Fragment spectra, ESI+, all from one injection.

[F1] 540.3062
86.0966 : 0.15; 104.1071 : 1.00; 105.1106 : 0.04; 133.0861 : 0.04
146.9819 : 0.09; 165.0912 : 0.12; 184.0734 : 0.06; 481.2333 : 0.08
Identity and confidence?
Peaks explained: 481.2333 C23H39NaO7P+, 165.0912 C10H13O2+, 146.9819 C2H5NaO4P+, 104.1071 C5H14NO+, 86.0966 C5H12N+. A weak lead: LPC 18:3, C26H48NO7P, [M+Na]+. (p = 0.58). Retention time: 281 s.

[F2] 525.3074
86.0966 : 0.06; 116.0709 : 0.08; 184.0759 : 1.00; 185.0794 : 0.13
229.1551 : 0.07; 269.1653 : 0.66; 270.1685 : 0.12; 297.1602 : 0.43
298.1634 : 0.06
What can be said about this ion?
Fragments with one fitting formula: 116.0709 C5H10NO2+, 86.0966 C5H12N+. Candidate ion formulas, none certain: C29H41N4O5+ (88% of fragment height). Retention time: 282 s.

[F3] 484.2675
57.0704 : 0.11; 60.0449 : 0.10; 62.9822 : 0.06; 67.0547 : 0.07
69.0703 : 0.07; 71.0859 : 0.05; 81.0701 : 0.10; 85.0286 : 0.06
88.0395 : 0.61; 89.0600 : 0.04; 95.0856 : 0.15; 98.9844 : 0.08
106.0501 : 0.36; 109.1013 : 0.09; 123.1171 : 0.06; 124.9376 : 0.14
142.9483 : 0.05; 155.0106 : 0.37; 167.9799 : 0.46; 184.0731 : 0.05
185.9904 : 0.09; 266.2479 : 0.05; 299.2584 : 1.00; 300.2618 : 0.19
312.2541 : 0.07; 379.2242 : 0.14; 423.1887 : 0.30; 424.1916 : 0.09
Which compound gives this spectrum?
Assigned ions: 299.2584 C18H35O3+, 155.0106 C3H8O5P+, 88.0395 C3H6NO2+. A weak lead: LPS 15:0, C21H42NO9P, [M+H]+. (p = 0.61). Retention time: 282 s.

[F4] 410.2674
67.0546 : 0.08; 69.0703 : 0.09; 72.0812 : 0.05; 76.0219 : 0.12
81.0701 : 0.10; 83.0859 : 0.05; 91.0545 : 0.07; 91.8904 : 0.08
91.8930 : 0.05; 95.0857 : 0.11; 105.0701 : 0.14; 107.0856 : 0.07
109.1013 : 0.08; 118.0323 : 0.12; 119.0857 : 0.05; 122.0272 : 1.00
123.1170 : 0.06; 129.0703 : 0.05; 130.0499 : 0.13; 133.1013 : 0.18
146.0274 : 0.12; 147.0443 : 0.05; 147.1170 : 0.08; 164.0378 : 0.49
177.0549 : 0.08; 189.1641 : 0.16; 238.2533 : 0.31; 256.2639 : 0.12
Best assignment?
Probably LPE O-14:1, C19H40NO6P, as [M+H]+. This scan alone may not settle the call. (p = 0.88). Retention time: 284 s.

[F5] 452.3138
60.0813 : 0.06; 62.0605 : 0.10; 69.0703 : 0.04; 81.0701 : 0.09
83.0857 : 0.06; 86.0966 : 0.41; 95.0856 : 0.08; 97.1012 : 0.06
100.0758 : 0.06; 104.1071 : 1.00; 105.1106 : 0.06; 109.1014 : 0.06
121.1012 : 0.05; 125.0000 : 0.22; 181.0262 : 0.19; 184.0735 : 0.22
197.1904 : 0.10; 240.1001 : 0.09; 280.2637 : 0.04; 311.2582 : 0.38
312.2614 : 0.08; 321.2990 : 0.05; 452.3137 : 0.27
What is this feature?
Peaks explained: 104.1071 C5H14NO+, 86.0966 C5H12N+. Ion C22H47NO6P+, likely [M+H]+ of C22H46NO6P; structure open. Class: Glycerophospholipids. (p = 0.93). Retention time: 285 s.

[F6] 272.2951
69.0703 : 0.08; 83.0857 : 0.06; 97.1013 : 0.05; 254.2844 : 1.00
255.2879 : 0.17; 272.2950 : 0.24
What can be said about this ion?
Losses from the precursor: H2O to 254.2844. A weak lead: SPB 17:0;O, C17H37NO, [M+H]+. (p = 0.79). Retention time: 287 s.

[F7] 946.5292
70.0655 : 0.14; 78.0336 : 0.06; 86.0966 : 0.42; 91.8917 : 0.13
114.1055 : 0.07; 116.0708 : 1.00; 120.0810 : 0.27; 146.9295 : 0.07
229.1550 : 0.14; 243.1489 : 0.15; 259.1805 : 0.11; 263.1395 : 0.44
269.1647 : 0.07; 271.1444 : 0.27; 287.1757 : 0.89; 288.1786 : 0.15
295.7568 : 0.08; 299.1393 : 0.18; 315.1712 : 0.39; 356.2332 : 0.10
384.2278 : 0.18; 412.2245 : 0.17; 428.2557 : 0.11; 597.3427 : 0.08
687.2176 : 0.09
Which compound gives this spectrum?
Fragments with one fitting formula: 120.0810 C8H10N+, 116.0708 C5H10NO2+, 86.0966 C5H12N+, 78.0336 C5H4N+, 70.0655 C4H8N+. Often a marker: 120.0810 (phenylalanine immonium), 86.0966 (leucine or isoleucine immonium); isomers are possible. Retention time: 289 s.

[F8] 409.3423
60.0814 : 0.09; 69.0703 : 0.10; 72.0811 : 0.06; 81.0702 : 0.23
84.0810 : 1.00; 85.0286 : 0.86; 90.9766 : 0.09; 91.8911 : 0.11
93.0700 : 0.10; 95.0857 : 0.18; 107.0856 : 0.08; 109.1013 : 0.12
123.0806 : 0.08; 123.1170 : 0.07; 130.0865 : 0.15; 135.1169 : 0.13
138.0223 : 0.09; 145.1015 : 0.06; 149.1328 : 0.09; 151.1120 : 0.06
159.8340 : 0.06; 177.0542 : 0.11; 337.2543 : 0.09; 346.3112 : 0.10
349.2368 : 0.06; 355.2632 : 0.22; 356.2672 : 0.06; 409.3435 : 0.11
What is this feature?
Fragments: 85.0286 C4H5O2+, 84.0810 C5H10N+, 81.0702 C6H9+. A weak lead: FA 18:2 amide of lysine, C24H44N2O3, [M+H]+. (p = 0.58). Retention time: 289 s.

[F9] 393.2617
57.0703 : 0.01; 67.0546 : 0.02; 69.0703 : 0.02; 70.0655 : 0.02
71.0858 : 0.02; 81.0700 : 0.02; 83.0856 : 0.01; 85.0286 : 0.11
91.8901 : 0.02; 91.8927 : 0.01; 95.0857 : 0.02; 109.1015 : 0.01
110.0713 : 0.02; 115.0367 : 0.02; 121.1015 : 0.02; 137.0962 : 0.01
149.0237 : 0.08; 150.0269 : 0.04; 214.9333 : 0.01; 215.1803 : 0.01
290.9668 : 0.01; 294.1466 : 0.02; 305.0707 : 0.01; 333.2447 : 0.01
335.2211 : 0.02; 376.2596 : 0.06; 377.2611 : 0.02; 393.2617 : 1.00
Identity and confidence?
Fragments with one fitting formula: 110.0713 C5H8N3+, 95.0857 C7H11+, 85.0286 C4H5O2+, 71.0858 C5H11+, 69.0703 C5H9+. Often a marker: 110.0713 (histidine immonium); isomers are possible. Retention time: 289 s.

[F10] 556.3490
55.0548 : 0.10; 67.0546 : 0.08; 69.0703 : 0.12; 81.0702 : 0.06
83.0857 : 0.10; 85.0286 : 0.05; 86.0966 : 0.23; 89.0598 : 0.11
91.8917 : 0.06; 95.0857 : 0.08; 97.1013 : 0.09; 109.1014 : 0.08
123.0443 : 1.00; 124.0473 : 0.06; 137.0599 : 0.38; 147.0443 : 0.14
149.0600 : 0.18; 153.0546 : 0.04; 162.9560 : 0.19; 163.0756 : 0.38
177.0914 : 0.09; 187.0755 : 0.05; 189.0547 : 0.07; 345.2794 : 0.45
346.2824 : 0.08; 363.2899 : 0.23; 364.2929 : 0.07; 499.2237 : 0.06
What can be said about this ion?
Fragments with one fitting formula: 137.0599 C8H9O2+, 123.0443 C7H7O2+, 89.0598 C4H9O2+, 86.0966 C5H12N+, 69.0703 C5H9+. Often a marker: 86.0966 (leucine or isoleucine immonium); isomers are possible. Retention time: 289 s.

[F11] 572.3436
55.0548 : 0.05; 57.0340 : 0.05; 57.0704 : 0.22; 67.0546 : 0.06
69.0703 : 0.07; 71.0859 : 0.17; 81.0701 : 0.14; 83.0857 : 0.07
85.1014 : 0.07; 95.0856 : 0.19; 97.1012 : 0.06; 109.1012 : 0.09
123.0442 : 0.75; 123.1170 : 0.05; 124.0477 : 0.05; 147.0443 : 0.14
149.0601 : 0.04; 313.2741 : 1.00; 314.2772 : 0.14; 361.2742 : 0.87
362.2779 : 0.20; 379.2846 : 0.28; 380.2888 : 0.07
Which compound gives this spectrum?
Fragment formulas: 379.2846 C23H39O4+, 361.2742 C23H37O3+, 313.2741 C19H37O3+, 123.0442 C7H7O2+, 95.0856 C7H11+, 57.0704 C4H9+. Ion C29H50NO10+, likely [M+NH4]+ of C29H46O10; structure open. (p = 0.90). Retention time: 291 s.

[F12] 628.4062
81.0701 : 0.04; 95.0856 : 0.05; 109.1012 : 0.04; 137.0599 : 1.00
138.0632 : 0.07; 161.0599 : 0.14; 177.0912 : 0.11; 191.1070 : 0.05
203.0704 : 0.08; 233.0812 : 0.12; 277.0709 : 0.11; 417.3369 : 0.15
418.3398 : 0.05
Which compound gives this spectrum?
Peaks explained: 417.3369 C27H45O3+, 277.0709 C14H13O6+, 233.0812 C13H13O4+, 177.0912 C11H13O2+, 161.0599 C10H9O2+, 137.0599 C8H9O2+. Ion formula probably C33H58NO10+. (p = 0.69). Retention time: 292 s.

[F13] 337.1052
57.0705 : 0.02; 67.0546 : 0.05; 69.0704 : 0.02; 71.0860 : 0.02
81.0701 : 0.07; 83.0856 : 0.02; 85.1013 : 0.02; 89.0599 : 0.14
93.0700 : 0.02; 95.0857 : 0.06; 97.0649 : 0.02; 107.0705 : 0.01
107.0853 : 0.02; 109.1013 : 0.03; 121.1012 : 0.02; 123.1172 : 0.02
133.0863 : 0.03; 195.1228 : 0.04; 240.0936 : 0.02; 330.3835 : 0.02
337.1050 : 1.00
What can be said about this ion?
Fragments: 109.1013 C8H13+, 95.0857 C7H11+, 93.0700 C7H9+, 81.0701 C6H9+, 71.0860 C5H11+, 67.0546 C5H7+. Ion formula probably C18H18NaO5+. (p = 0.51). Retention time: 292 s.

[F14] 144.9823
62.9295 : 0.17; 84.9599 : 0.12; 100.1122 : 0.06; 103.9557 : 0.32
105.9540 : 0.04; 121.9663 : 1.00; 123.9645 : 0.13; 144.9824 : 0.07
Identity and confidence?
Likely inorganic or metal-containing ion. (p = 0.80). Retention time: 293 s.

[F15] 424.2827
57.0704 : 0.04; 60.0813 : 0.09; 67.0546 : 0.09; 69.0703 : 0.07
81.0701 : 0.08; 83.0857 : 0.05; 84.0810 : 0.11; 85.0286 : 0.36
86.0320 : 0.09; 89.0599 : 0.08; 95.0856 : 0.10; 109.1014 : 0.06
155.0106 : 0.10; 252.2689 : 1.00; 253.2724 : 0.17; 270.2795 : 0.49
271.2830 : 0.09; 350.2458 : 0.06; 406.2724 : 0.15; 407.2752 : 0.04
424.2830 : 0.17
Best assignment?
Losses from the precursor: H2O to 406.2724. Probably CAR 15:0, C22H43NO4, as [M+K]+. Another ion of the same compound would help confirm this. (p = 0.77). Retention time: 293 s.

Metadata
Sample origin: Mus musculus
Acquired on: Q Exactive
Study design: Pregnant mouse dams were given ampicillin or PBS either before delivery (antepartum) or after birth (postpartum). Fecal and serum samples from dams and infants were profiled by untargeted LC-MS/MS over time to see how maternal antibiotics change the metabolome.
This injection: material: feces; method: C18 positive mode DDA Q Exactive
Project: Maternal Infant Mouse Antibiotics
Tags: antibiotics, milk
